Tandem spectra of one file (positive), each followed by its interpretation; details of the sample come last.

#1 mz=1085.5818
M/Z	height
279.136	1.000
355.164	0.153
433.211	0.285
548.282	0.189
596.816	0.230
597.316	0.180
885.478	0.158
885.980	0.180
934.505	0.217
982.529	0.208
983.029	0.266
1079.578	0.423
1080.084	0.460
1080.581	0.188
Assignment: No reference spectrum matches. No formula scored well. It comes off at 255 s.

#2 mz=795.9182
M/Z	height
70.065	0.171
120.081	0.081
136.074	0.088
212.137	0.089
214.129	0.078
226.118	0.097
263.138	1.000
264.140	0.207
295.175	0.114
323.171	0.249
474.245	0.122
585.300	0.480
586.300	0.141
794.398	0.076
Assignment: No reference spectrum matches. No formula scored well. Small ions: 120.081 C8H10N+, 70.065 C4H8N+. Often a marker: 70.065 (proline immonium); isomers are possible. It comes off at 234 s.

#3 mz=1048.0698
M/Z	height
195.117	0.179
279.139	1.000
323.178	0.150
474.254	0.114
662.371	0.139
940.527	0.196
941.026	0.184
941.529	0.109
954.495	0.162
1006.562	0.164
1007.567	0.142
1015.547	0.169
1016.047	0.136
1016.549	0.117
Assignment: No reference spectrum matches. No formula scored well. Mass differences fit CH4O to 1016.047. It comes off at 257 s.

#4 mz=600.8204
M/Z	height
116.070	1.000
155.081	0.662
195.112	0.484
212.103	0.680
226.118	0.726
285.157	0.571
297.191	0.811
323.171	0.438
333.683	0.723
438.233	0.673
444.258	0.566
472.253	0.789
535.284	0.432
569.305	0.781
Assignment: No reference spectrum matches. No formula scored well. Small ions: 116.070 C5H10NO2+. It comes off at 224 s.

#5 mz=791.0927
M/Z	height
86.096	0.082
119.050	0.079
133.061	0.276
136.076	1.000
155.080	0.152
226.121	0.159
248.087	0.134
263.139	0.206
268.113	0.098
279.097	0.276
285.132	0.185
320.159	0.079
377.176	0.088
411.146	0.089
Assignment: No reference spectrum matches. No formula scored well. Small ions: 86.096 C5H12N+. It comes off at 249 s.

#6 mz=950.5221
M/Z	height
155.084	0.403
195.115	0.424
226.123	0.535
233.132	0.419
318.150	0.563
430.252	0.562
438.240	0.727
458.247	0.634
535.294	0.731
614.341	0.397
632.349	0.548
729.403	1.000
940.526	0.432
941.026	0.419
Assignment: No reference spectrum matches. No formula scored well. It comes off at 257 s.

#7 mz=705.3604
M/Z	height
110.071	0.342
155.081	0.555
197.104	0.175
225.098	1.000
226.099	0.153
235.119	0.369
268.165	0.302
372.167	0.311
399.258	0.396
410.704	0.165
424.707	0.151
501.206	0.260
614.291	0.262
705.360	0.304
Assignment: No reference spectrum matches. No formula scored well. Small ions: 110.071 C5H8N3+. Often a marker: 110.071 (histidine immonium); isomers are possible. It comes off at 240 s.

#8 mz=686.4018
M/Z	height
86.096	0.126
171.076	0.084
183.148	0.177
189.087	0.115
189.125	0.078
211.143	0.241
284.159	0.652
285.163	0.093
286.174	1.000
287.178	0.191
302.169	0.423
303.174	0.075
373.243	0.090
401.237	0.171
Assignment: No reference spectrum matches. No formula scored well. Small ions: 86.096 C5H12N+. It comes off at 219 s.

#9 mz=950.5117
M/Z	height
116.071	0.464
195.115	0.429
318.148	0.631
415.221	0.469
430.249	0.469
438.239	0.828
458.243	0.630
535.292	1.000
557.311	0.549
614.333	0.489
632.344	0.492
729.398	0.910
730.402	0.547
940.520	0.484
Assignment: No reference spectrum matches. No formula scored well. Small ions: 116.071 C5H10NO2+. It comes off at 256 s.

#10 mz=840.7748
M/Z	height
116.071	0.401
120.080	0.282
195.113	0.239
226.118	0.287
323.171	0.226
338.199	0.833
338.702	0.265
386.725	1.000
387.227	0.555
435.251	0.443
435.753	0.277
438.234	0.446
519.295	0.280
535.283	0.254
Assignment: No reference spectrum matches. No formula scored well. Small ions: 116.071 C5H10NO2+. It comes off at 238 s.

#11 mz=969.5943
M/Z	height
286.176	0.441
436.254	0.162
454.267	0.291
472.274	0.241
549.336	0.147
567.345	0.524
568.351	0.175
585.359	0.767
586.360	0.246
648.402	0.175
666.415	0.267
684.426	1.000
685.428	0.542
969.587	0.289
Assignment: Best ion formula, uncertain: C45H81N10O13+. Confidence 0.55. It comes off at 250 s.

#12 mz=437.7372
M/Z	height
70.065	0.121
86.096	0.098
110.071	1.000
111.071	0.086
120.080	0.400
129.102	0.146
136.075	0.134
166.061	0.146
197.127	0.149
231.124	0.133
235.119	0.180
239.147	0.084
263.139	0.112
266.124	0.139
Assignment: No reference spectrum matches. No formula scored well. Small ions: 86.096 C5H12N+, 70.065 C4H8N+. It comes off at 219 s.

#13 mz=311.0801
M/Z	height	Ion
92.049	0.169	C6H6N+ (piece *c1ccc(N)cc1)
108.044	0.381	C6H6NO+
127.050	0.040	C5H7N2O2+
141.052	0.038
154.061	0.109	C6H8N3O2+ (piece *Nc1cc(OC)nc(OC)n1)
155.068	0.078
156.011	0.411
156.076	1.000	C6H10N3O2+ (piece *Nc1cc(OC)nc(OC)n1)
157.079	0.063
173.058	0.103	C9H7N3O+•
218.022	0.106	C6H8N3O4S+ (piece *S(=O)(=O)Nc1cc(OC)nc(OC)n1)
230.079	0.062
245.103	0.157	C12H13N4O2+ (H2O2S lost)
311.080	0.208	C12H15N4O4S+ (precursor)
Assignment: [M+H]+ of C12H14N4O4S, probably Sulfadimethoxine, COc1cc(NS(=O)(=O)c2ccc(N)cc2)nc(OC)n1. Confidence 0.79. It comes off at 240 s.
Possible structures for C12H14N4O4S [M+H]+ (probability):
  Sulfadimethoxine, COc1cc(NS(=O)(=O)c2ccc(N)cc2)nc(OC)n1 (0.79)
  sulphamoprine, COc1cc(OC)nc(NS(=O)(=O)c2ccc(N)cc2)n1 (0.09)
  Sulfadoxine, COc1ncnc(NS(=O)(=O)c2ccc(N)cc2)c1OC (0.05)
  none of these (0.07)

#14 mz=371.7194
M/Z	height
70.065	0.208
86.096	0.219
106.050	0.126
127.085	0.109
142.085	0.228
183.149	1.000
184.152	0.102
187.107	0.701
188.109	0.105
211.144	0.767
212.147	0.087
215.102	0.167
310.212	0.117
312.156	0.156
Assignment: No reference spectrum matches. No formula scored well. Small ions: 106.050 C3H8NO3+, 86.096 C5H12N+, 70.065 C4H8N+. Often a marker: 86.096 (leucine or isoleucine immonium), 70.065 (proline immonium); isomers are possible. It comes off at 223 s.

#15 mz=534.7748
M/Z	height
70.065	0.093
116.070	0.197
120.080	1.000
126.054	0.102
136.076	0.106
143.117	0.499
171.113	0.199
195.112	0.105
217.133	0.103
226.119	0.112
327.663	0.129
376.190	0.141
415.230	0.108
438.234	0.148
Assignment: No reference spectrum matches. No formula scored well. Small ions: 116.070 C5H10NO2+, 70.065 C4H8N+. It comes off at 224 s.

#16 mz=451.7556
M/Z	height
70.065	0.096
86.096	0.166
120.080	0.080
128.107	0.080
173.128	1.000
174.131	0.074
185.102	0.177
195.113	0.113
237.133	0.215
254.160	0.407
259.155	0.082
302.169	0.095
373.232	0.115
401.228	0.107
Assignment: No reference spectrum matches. No formula scored well. Small ions: 86.096 C5H12N+, 70.065 C4H8N+. Often a marker: 86.096 (leucine or isoleucine immonium); isomers are possible. It comes off at 220 s.

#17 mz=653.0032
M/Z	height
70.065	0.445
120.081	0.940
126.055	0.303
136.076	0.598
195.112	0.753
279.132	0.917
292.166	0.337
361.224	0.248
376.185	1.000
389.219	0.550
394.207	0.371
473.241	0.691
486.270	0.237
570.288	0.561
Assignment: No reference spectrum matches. No formula scored well. Small ions: 70.065 C4H8N+. Often a marker: 70.065 (proline immonium); isomers are possible. It comes off at 250 s.

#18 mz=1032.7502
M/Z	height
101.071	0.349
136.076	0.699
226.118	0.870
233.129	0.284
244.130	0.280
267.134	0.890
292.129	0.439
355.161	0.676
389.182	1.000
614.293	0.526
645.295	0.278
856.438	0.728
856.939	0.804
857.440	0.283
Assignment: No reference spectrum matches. No formula scored well. Small ions: 101.071 C4H9N2O+. It comes off at 246 s.

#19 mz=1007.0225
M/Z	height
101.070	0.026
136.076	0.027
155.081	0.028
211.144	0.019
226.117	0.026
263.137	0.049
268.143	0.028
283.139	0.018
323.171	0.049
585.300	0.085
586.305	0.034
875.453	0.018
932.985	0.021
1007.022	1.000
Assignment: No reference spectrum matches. No formula scored well. Small ions: 101.070 C4H9N2O+. It comes off at 236 s.

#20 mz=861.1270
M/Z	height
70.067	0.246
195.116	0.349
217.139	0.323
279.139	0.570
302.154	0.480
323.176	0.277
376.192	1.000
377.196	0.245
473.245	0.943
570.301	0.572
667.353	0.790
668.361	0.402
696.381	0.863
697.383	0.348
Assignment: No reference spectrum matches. No formula scored well. Small ions: 70.067 C4H8N+. Often a marker: 70.067 (proline immonium); isomers are possible. It comes off at 269 s.

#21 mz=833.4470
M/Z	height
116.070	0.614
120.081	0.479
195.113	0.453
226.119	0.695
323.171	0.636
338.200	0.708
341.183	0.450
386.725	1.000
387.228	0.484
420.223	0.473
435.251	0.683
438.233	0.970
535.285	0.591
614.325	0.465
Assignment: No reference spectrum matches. No formula scored well. Small ions: 120.081 C8H10N+, 116.070 C5H10NO2+. Often a marker: 120.081 (phenylalanine immonium); isomers are possible. It comes off at 238 s.

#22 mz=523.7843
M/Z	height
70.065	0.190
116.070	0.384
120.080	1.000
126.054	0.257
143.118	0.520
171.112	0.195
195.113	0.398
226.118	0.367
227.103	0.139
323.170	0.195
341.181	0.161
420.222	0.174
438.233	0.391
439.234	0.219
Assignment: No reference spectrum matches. No formula scored well. Small ions: 116.070 C5H10NO2+, 70.065 C4H8N+. Often a marker: 70.065 (proline immonium); isomers are possible. It comes off at 224 s.

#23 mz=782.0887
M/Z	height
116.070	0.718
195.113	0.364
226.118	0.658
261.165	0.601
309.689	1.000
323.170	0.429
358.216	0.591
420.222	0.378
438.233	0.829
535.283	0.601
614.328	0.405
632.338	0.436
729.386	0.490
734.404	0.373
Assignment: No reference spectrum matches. No formula scored well. Small ions: 116.070 C5H10NO2+. It comes off at 237 s.

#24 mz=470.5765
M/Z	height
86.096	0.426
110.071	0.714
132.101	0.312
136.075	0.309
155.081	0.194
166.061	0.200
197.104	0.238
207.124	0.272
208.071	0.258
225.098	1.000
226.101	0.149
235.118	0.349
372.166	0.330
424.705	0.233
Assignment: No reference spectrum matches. No formula scored well. Small ions: 110.071 C5H8N3+, 86.096 C5H12N+. Often a marker: 110.071 (histidine immonium), 86.096 (leucine or isoleucine immonium); isomers are possible. It comes off at 239 s.

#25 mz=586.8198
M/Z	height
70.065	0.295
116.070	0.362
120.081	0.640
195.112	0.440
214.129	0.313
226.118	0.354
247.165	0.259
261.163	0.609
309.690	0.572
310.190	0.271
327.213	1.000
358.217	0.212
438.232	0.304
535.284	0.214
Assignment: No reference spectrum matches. No formula scored well. Small ions: 120.081 C8H10N+, 116.070 C5H10NO2+, 70.065 C4H8N+. Often a marker: 120.081 (phenylalanine immonium), 70.065 (proline immonium); isomers are possible. It comes off at 235 s.

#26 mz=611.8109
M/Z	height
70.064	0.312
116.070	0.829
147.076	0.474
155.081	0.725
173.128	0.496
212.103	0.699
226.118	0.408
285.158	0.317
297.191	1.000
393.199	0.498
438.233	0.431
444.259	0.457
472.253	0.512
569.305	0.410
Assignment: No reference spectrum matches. No formula scored well. Small ions: 147.076 C5H11N2O3+, 116.070 C5H10NO2+, 70.064 C4H8N+. Often a marker: 70.064 (proline immonium); isomers are possible. It comes off at 227 s.

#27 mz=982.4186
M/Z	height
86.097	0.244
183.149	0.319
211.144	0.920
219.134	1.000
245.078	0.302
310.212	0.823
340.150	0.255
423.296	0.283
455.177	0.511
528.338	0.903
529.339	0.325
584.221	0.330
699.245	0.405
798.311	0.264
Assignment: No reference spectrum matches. No formula scored well. Small ions: 86.097 C5H12N+. Often a marker: 86.097 (leucine or isoleucine immonium); isomers are possible. It comes off at 242 s.

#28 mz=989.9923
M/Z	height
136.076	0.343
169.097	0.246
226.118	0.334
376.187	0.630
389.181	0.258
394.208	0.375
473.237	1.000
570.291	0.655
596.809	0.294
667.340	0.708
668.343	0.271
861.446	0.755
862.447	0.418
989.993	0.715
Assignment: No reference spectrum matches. No formula scored well. It comes off at 252 s.

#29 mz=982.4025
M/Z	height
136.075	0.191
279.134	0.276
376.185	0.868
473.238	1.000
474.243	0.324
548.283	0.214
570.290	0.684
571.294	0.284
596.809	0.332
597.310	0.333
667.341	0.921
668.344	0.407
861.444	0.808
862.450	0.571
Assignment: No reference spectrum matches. No formula scored well. It comes off at 250 s.

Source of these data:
Source: Homo sapiens
Instrument: maXis
Study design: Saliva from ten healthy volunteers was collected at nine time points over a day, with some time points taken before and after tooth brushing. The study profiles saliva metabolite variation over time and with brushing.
Extract: methanol
Material: saliva
Time: time point 8
Method: Vials
Dataset: SEED - Saliva Metabolomics
MassIVE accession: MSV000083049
